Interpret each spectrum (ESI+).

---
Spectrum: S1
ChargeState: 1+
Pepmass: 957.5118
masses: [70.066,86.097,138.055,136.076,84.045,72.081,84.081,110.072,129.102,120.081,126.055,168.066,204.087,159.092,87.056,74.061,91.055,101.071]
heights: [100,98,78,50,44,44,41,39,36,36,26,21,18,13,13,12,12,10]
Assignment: Low-mass fragments fit 159.092 C10H11N2+, 129.102 C6H13N2O+, 126.055 C6H8NO2+, 120.081 C8H10N+, 110.072 C5H8N3+, 101.071 C4H9N2O+, 91.055 C7H7+, 87.056 C3H7N2O+, 86.097 C5H12N+, 84.081 C5H10N+, 84.045 C4H6NO+, 74.061 C3H8NO+, 72.081 C4H10N+, 70.066 C4H8N+. Often a marker: 120.081 (phenylalanine immonium), 110.072 (histidine immonium), 86.097 (leucine or isoleucine immonium); isomers are possible. Observed at 29.3 min.

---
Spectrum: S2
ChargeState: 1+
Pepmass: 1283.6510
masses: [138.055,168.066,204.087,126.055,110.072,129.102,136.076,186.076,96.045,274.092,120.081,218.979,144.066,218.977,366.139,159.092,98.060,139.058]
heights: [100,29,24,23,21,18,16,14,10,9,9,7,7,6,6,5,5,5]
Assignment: Low-mass fragments fit 159.092 C10H11N2+, 144.066 C6H10NO3+, 136.076 C8H10NO+, 129.102 C6H13N2O+, 126.055 C6H8NO2+, 120.081 C8H10N+, 110.072 C5H8N3+, 98.060 C5H8NO+, 96.045 C5H6NO+. Often a marker: 136.076 (tyrosine immonium), 110.072 (histidine immonium); isomers are possible. Observed at 29.6 min.

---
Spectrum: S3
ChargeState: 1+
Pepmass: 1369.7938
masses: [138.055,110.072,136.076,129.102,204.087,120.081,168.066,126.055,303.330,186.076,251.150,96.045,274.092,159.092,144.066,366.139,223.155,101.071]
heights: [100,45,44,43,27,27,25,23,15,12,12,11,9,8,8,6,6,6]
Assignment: Low-mass fragments fit 159.092 C10H11N2+, 144.066 C6H10NO3+, 129.102 C6H13N2O+, 126.055 C6H8NO2+, 120.081 C8H10N+, 110.072 C5H8N3+, 101.071 C4H9N2O+, 96.045 C5H6NO+. Often a marker: 120.081 (phenylalanine immonium), 110.072 (histidine immonium); isomers are possible. Observed at 29.7 min.

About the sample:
Sample origin: Vipera
Mass spectrometer: Q Exactive HF
Preparation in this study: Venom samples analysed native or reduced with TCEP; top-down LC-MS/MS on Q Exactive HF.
Material: venom
Treatment: reduced with TCEP
Project: Top-down venomics of 12 turkish viper species
Tags: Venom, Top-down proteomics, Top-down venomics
